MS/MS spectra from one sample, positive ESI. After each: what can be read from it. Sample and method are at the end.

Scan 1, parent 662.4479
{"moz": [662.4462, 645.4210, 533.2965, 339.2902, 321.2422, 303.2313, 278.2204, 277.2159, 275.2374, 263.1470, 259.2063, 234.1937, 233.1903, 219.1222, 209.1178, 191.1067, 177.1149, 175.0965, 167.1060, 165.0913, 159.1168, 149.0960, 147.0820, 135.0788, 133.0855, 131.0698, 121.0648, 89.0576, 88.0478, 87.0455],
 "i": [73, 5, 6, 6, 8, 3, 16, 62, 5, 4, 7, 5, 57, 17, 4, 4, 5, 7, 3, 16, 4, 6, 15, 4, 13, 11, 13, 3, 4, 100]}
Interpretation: Ion formula C34H64NO11+; adduct and structure open. Eluted at 7.2 min.
Fragment ions: 121.0648 C8H9O+; 131.0698 C6H11O3+; 133.0855 C6H13O3+; 149.0960 C10H13O+; 159.1168 C12H15+; 165.0913 C10H13O2+; 175.0965 C8H15O4+; 191.1067 C12H15O2+; 209.1178 C12H17O3+; 233.1903 C16H25O+; 259.2063 C18H27O+; 275.2374 C19H31O+; 277.2159 C18H29O2+; 321.2422 C20H33O3+; 339.2902 C21H39O3+; 533.2965 C26H45O11+; 645.4210 C34H61O11+; 662.4462 C34H64NO11+ (precursor)

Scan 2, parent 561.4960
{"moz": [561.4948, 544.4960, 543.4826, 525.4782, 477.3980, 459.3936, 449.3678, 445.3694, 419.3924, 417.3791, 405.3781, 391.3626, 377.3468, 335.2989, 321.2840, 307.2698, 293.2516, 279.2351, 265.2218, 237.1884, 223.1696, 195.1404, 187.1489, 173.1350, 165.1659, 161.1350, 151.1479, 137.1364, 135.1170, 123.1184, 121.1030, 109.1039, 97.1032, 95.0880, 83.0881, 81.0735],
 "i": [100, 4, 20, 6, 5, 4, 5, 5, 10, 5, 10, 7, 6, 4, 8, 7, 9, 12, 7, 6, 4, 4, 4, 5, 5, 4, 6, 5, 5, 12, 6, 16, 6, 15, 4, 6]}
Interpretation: By mass alone: 151.1479 C11H19+, 135.1170 C10H15+. Eluted at 8.0 min.

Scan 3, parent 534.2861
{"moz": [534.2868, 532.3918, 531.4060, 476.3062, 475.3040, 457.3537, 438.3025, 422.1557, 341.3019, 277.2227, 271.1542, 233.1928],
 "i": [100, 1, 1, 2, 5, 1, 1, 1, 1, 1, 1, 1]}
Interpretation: Tentative composition C27H45NNaO6S+. A better scan would help confirm this. Eluted at 7.4 min.

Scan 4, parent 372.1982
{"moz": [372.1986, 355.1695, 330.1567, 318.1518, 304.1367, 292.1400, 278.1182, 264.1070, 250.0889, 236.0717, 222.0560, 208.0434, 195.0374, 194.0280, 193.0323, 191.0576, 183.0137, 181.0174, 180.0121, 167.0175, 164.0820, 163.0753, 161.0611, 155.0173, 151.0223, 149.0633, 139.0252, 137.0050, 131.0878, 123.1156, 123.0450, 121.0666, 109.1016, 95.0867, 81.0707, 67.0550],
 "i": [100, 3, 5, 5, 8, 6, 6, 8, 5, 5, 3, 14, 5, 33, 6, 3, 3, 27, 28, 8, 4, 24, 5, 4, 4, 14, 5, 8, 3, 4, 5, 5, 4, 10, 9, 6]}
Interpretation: Tentative composition C22H30NO2S+. Eluted at 7.3 min.
Candidates for C22H29NO2S [M+H]+, with the chance of each: CC1=CCCC2C1(C)CCC(C)C2(C)Cc1cc(O)cc2nc(S)oc12 (in silico) 0.12; other 0.88
Fragment ions: 67.0550 C5H7+; 81.0707 C6H9+; 95.0867 C7H11+; 109.1016 C8H13+; 123.0450 C7H7O2+; 149.0633 C6H13O2S+; 151.0223 C8H7OS+; 155.0173 C7H7O2S+; 161.0611 C10H9O2+; 163.0753 C10H11O2+; 167.0175 C8H7O2S+; 180.0121 C8H6NO2S+; 193.0323 C10H9O2S+; 194.0280 C9H8NO2S+; 208.0434 C10H10NO2S+; 264.1070 C14H18NO2S+; 304.1367 C17H22NO2S+; 318.1518 C18H24NO2S+; 372.1986 C22H30NO2S+ (precursor)

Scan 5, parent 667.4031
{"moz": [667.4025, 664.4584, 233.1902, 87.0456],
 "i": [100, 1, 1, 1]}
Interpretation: Ion formula C34H60NaO11+; adduct and structure open. Another ion of the same compound would help confirm this. Eluted at 7.2 min.

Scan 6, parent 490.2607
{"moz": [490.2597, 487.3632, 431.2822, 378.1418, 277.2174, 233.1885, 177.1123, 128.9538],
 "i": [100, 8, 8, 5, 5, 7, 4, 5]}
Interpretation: Tentative composition C25H41NNaO5S+. Another ion of the same compound would help confirm this. Eluted at 7.5 min.

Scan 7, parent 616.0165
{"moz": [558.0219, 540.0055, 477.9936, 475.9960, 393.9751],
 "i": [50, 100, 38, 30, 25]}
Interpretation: Ranked ion formulas (unconfirmed): C16H20NNaO21P+, score 0.10. Eluted at 8.7 min.

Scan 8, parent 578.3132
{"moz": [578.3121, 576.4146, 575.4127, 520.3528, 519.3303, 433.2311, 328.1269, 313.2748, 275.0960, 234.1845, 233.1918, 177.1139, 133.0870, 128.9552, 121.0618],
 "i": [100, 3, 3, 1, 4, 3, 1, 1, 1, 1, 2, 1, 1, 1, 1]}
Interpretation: Tentative composition C29H49NNaO7S+. Another ion of the same compound would help confirm this. Eluted at 7.4 min.

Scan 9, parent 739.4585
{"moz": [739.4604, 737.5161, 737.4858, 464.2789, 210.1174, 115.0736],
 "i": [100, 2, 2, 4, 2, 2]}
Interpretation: Tentative composition C38H68NaO12+. Another ion of the same compound would help confirm this. Eluted at 7.6 min.

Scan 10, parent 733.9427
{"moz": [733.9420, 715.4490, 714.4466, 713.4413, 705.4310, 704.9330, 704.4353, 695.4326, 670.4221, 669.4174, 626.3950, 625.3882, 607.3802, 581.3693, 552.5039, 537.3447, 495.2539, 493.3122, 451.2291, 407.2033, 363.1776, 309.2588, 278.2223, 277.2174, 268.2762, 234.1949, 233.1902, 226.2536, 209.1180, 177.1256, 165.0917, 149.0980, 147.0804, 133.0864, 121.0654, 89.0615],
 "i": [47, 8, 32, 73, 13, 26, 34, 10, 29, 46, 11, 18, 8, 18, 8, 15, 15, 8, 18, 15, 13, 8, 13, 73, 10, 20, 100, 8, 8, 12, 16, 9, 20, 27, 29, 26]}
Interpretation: By mass alone: 133.0864 C6H13O3+, 121.0654 C8H9O+. Possible markers: 133.0864 (polyethylene glycol unit). Eluted at 8.9 min.

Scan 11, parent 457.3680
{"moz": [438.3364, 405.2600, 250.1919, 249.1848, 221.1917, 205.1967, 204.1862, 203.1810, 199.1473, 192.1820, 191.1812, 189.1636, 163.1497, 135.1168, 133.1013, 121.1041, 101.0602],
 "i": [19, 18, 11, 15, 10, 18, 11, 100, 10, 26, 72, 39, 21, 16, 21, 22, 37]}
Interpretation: Tentatively Oleanolic acid, CC1(C)CCC2(C(=O)O)CCC3(C)C(=CCC4C5(C)CCC(O)C(C)(C)C5CCC43C)C2C1 or a related isomer (C30H48O3, [M+H]+). Class: Prenol lipids. Eluted at 7.6 min.
Candidates for C30H48O3 [M+H]+, with the chance of each: Oleanolic acid, CC1(C)CCC2(C(=O)O)CCC3(C)C(=CCC4C5(C)CCC(O)C(C)(C)C5CCC43C)C2C1 0.20; Ursolic acid, CC1CCC2(C(=O)O)CCC3(C)C(=CCC4C5(C)CCC(O)C(C)(C)C5CCC43C)C2C1C 0.12; Katonic acid, CC1(C(=O)O)CCC2(C)CCC3(C)C(=CCC4C5(C)CCC(O)C(C)(C)C5CCC43C)C2C1 0.07; Ursolic acid (Malol), CC1CC(C(=O)O)C2CCC3(C)C(=CCC4C5(C)CCC(O)C(C)(C)C5CCC43C)C2C1C 0.05; Oleanolic Acid (Caryophyllin), CC1(C)CC(C(=O)O)C2CCC3(C)C(=CCC4C5(C)CCC(O)C(C)(C)C5CCC43C)C2C1 0.05; other 0.51
Fragment ions: 101.0602 C5H9O2+; 133.1013 C10H13+; 135.1168 C10H15+; 189.1636 C14H21+; 203.1810 C15H23+; 205.1967 C15H25+; 221.1917 C15H25O+; 249.1848 C16H25O2+

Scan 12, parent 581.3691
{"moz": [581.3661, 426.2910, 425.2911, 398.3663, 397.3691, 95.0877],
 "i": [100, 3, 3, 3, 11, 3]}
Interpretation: Tentative composition C30H54NaO9+. Another ion of the same compound would help confirm this. Eluted at 8.5 min.
Fragment ions: 397.3691 C25H49O3+; 581.3661 C30H54NaO9+ (precursor)

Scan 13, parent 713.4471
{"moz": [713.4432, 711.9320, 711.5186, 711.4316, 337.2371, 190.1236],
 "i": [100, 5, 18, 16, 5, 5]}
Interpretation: Tentative composition C36H66NaO12+. Another ion of the same compound would help confirm this. Eluted at 8.6 min.

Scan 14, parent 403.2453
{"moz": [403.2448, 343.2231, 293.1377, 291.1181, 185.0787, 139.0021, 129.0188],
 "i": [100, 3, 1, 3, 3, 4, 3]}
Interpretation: Likely formula C22H36O5 ([M+Na]+, ion C22H36NaO5+). A better scan would help confirm this. Eluted at 7.3 min.
Fragment ions: 129.0188 C5H5O4+; 185.0787 C7H14NaO4+; 403.2448 C22H36NaO5+ (precursor)

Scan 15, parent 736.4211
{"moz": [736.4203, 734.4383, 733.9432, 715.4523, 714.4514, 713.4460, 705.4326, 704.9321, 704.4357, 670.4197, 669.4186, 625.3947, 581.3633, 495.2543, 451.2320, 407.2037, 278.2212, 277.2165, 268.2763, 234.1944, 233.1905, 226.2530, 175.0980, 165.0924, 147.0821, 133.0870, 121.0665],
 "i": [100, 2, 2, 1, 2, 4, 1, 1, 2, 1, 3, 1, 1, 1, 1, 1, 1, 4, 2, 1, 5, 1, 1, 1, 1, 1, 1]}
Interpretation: By mass alone: 165.0924 C10H13O2+, 133.0870 C6H13O3+. Possible markers: 133.0870 (polyethylene glycol unit). Eluted at 8.8 min.

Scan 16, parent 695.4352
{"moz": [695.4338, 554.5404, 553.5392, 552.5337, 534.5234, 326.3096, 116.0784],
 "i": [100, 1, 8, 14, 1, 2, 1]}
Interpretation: Ion formula C36H64NaO11+; adduct and structure open. Another ion of the same compound would help confirm this. Eluted at 7.6 min.

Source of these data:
Species: Homo sapiens
Instrument: maXis
Preparation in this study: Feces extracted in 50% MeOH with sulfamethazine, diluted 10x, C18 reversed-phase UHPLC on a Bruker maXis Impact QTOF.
This injection: extract: 50% methanol; treatment: with buffer; clinical group: HIV infection with opioid and methamphetamine addiction; material: feces; method: C18 RP-UHPLC, Bruker maXis Impact
Title: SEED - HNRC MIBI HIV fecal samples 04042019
